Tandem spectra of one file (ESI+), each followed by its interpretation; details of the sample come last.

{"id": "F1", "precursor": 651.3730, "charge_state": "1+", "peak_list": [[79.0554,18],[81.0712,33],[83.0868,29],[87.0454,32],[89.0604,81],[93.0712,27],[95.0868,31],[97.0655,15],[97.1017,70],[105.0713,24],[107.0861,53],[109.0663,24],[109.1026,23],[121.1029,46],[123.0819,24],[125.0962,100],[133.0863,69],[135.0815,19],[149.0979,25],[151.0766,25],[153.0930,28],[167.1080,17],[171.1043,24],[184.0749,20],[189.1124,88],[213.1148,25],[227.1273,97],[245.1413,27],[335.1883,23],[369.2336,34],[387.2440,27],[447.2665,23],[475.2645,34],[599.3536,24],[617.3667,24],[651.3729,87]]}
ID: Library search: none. No formula scored well. By mass alone: 107.0861 C8H11+, 97.1017 C7H13+, 97.0655 C6H9O+, 89.0604 C4H9O2+. Possible markers: 89.0604 (polyethylene glycol unit). RT = 4.4 min

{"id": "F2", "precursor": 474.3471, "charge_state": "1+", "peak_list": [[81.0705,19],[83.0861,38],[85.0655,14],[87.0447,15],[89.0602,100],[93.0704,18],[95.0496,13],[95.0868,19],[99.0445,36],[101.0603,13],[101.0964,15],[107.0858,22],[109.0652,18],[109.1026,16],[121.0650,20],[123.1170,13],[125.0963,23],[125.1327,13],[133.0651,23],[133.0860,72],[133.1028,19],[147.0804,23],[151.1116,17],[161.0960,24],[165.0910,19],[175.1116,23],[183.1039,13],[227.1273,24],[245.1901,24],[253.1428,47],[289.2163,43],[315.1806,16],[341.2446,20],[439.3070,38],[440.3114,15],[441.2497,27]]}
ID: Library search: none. No formula scored well. By mass alone: 125.1327 C9H17+, 123.1170 C9H15+, 121.0650 C8H9O+, 109.0652 C7H9O+, 107.0858 C8H11+, 101.0964 C6H13O+, 101.0603 C5H9O2+, 99.0445 C5H7O2+, 95.0496 C6H7O+, 93.0704 C7H9+, 89.0602 C4H9O2+, 87.0447 C4H7O2+, 85.0655 C5H9O+, 83.0861 C6H11+, 81.0705 C6H9+. Possible markers: 89.0602 (polyethylene glycol unit). RT = 4.4 min

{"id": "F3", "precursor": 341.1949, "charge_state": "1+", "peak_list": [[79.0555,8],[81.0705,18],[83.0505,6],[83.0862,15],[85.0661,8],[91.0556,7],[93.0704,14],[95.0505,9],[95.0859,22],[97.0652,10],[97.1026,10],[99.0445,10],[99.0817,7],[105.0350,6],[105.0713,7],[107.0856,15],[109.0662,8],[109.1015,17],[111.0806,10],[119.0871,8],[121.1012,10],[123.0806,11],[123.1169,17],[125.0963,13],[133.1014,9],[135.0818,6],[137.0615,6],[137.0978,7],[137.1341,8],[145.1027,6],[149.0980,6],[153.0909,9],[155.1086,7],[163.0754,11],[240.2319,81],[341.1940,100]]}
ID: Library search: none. No formula scored well. By mass alone: 123.1169 C9H15+, 121.1012 C9H13+, 111.0806 C7H11O+, 109.1015 C8H13+, 107.0856 C8H11+, 99.0445 C5H7O2+, 97.0652 C6H9O+, 95.0859 C7H11+, 93.0704 C7H9+, 83.0862 C6H11+, 81.0705 C6H9+. RT = 4.4 min

{"id": "F4", "precursor": 509.3958, "charge_state": "1+", "peak_list": [[81.0705,8,"C6H9+"],[83.0498,2],[83.0860,2],[84.0813,6,"C5H10N+"],[85.0652,2],[86.0606,3],[89.0602,4],[93.0702,3],[95.0497,2],[95.0860,4,"C7H11+"],[97.0654,2],[99.0446,3],[107.0860,4,"C8H11+"],[121.1013,2],[123.0805,3],[123.1170,15,"C9H15+"],[125.0961,4],[133.0855,2],[140.1434,91,"C9H18N+"],[141.1469,10],[143.1066,2],[149.0963,2],[163.1118,2],[165.0907,2],[168.1382,5,"C10H18NO+"],[170.1542,2],[509.3943,100,"C29H53N2O5+ precursor"]]}
ID: Tentative composition C29H53N2O5+. Class: Fatty Acyls. Estimated probability 0.82. RT = 4.4 min

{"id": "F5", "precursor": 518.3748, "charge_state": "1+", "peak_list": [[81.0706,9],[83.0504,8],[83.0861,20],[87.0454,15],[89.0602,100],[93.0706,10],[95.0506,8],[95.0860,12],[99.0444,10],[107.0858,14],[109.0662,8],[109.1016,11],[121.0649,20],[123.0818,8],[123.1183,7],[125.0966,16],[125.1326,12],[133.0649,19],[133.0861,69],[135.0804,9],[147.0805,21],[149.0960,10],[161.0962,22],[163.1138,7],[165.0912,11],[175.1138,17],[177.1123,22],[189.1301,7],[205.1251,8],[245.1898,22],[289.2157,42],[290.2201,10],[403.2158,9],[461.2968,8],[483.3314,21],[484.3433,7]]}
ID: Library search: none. No formula scored well. By mass alone: 125.1326 C9H17+, 121.0649 C8H9O+, 109.1016 C8H13+, 107.0858 C8H11+, 99.0444 C5H7O2+, 95.0860 C7H11+, 93.0706 C7H9+, 89.0602 C4H9O2+, 83.0861 C6H11+, 81.0706 C6H9+. Possible markers: 89.0602 (polyethylene glycol unit). RT = 4.4 min

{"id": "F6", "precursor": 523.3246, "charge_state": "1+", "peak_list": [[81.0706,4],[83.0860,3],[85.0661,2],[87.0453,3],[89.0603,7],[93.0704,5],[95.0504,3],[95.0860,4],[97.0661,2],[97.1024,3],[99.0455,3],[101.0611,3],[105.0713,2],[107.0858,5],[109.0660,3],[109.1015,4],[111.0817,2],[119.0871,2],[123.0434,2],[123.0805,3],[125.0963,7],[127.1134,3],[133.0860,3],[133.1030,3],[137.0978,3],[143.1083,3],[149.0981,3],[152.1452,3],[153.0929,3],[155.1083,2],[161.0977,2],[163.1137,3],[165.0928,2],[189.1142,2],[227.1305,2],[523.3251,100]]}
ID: Tentative composition C27H48NaO8+. Another ion of the same compound would help confirm this. RT = 4.5 min

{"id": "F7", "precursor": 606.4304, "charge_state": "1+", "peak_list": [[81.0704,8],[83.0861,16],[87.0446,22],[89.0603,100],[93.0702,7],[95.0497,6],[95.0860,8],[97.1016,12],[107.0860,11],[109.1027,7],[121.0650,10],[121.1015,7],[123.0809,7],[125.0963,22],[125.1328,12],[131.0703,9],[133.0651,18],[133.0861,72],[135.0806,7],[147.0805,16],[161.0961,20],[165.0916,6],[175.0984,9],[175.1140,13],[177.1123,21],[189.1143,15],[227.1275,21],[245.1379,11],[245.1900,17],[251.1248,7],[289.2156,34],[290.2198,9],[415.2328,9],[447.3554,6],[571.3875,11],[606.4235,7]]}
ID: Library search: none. No formula scored well. By mass alone: 165.0916 C10H13O2+, 131.0703 C6H11O3+, 125.1328 C9H17+, 121.1015 C9H13+, 121.0650 C8H9O+, 107.0860 C8H11+, 97.1016 C7H13+, 95.0860 C7H11+, 95.0497 C6H7O+, 93.0702 C7H9+, 89.0603 C4H9O2+, 87.0446 C4H7O2+, 83.0861 C6H11+, 81.0704 C6H9+. Possible markers: 89.0603 (polyethylene glycol unit). RT = 4.5 min

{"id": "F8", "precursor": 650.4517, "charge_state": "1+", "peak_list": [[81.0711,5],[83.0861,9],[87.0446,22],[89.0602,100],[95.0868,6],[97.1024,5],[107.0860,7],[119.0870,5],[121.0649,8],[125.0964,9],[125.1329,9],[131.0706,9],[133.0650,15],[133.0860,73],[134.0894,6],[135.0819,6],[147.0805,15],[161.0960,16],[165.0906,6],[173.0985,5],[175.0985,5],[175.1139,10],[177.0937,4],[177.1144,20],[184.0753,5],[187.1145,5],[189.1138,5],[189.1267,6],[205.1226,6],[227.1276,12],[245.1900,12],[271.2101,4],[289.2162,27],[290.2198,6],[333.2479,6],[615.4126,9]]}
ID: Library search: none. No formula scored well. By mass alone: 131.0706 C6H11O3+, 125.1329 C9H17+, 121.0649 C8H9O+, 107.0860 C8H11+, 89.0602 C4H9O2+, 87.0446 C4H7O2+, 83.0861 C6H11+. Possible markers: 89.0602 (polyethylene glycol unit). RT = 4.5 min

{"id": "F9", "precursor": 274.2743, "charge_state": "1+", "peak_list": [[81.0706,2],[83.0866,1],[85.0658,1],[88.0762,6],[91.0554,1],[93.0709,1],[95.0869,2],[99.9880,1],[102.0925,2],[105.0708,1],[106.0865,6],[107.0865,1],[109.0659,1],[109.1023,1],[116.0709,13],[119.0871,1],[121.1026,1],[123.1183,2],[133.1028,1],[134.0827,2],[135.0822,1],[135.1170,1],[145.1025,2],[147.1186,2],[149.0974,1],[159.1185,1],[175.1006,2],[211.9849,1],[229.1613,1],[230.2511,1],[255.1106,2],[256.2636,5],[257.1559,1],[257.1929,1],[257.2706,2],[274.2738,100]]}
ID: Composition C16H36NO2+; not identified further. RT = 4.5 min

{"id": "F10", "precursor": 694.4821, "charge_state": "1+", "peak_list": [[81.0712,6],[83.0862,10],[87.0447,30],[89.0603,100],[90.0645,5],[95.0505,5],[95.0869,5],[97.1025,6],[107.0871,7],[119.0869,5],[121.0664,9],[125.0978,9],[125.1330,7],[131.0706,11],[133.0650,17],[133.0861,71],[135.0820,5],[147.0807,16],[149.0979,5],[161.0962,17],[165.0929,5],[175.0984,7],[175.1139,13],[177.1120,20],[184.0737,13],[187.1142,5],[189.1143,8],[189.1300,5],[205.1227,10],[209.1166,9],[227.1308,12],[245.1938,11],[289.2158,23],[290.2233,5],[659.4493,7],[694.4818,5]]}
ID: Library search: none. No formula scored well. By mass alone: 131.0706 C6H11O3+, 125.1330 C9H17+, 89.0603 C4H9O2+, 87.0447 C4H7O2+, 83.0862 C6H11+. Possible markers: 89.0603 (polyethylene glycol unit). RT = 4.5 min

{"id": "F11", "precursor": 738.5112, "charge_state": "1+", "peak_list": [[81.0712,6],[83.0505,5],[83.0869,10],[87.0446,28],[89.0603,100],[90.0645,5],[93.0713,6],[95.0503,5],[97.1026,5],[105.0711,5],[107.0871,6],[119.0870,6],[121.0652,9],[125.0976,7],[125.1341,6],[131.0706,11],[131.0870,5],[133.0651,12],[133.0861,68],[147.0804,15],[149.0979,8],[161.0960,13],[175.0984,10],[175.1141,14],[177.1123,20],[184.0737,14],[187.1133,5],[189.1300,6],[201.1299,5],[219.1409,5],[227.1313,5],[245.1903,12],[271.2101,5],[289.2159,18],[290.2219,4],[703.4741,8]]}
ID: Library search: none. No formula scored well. By mass alone: 131.0706 C6H11O3+, 121.0652 C8H9O+, 89.0603 C4H9O2+, 87.0446 C4H7O2+. Possible markers: 89.0603 (polyethylene glycol unit). RT = 4.5 min

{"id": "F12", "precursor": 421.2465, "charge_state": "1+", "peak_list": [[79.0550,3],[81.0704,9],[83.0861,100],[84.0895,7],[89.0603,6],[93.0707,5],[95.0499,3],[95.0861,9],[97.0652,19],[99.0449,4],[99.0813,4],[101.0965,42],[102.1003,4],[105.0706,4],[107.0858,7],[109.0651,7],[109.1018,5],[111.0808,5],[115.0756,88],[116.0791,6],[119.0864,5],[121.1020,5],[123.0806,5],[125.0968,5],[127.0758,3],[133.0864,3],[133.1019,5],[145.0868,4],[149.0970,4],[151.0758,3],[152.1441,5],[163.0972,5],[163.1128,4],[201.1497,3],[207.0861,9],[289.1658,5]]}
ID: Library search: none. No formula scored well. By mass alone: 115.0756 C6H11O2+, 111.0808 C7H11O+, 109.1018 C8H13+, 109.0651 C7H9O+, 107.0858 C8H11+, 101.0965 C6H13O+, 97.0652 C6H9O+, 95.0861 C7H11+, 89.0603 C4H9O2+, 83.0861 C6H11+, 81.0704 C6H9+. RT = 4.5 min

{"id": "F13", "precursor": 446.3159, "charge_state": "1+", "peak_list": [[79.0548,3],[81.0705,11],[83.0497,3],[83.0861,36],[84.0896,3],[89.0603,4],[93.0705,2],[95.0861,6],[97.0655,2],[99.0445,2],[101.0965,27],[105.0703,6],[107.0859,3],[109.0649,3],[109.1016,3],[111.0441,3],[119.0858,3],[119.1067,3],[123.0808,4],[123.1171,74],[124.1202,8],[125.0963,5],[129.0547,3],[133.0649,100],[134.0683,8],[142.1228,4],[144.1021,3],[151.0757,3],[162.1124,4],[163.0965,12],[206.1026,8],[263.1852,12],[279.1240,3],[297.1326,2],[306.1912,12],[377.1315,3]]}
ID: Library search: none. No formula scored well. By mass alone: 123.1171 C9H15+, 105.0703 C8H9+, 101.0965 C6H13O+, 95.0861 C7H11+, 83.0861 C6H11+, 81.0705 C6H9+. RT = 4.6 min

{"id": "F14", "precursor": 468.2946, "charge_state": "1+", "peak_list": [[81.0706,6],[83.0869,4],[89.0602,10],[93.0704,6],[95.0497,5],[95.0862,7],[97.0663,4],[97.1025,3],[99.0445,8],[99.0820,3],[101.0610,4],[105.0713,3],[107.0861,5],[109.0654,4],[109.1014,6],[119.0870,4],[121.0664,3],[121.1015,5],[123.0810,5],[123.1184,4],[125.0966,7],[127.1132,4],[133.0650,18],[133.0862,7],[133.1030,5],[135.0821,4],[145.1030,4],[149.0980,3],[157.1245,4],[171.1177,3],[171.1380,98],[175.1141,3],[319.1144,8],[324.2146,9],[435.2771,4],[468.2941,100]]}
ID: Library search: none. Tentative formulas, best first: C25H42NO7+ (score 0.72, explains 84%). Under C25H42NO7+: fragments: 171.1380 C10H19O2+, 133.0650 C9H9O+, 121.1015 C9H13+, 109.1014 C8H13+, 109.0654 C7H9O+, 107.0861 C8H11+, 99.0445 C5H7O2+, 95.0862 C7H11+, 95.0497 C6H7O+, 93.0704 C7H9+, 81.0706 C6H9+. RT = 4.6 min

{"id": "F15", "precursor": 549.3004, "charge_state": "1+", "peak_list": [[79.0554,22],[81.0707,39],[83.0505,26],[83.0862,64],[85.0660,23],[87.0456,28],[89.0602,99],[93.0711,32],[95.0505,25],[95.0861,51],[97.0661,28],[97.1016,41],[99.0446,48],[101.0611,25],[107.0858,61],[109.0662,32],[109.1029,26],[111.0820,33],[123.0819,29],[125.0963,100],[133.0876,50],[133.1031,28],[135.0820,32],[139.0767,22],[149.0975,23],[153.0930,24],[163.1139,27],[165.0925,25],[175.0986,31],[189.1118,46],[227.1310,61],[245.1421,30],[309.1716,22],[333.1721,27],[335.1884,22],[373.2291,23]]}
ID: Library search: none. No formula scored well. By mass alone: 107.0858 C8H11+, 99.0446 C5H7O2+, 97.1016 C7H13+, 95.0861 C7H11+, 89.0602 C4H9O2+, 83.0862 C6H11+, 81.0707 C6H9+. Possible markers: 89.0602 (polyethylene glycol unit). RT = 4.6 min

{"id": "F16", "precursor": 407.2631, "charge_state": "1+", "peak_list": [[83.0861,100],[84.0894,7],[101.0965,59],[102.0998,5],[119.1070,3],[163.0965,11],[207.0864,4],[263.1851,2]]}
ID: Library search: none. Tentative formulas, best first: C20H39O8+ (score 0.84, explains 84%). The first would be C20H38O8 as [M+H]+. Under C20H39O8+: assigned ions: 163.0965 C7H15O4+, 101.0965 C6H13O+, 83.0861 C6H11+. RT = 4.6 min

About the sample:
Listed for the study as a whole: Homo sapiens, environmental samples
MS platform: Orbitrap (Q-Exactive)
Study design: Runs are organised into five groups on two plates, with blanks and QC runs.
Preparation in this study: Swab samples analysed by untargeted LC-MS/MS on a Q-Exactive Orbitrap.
Material: swab
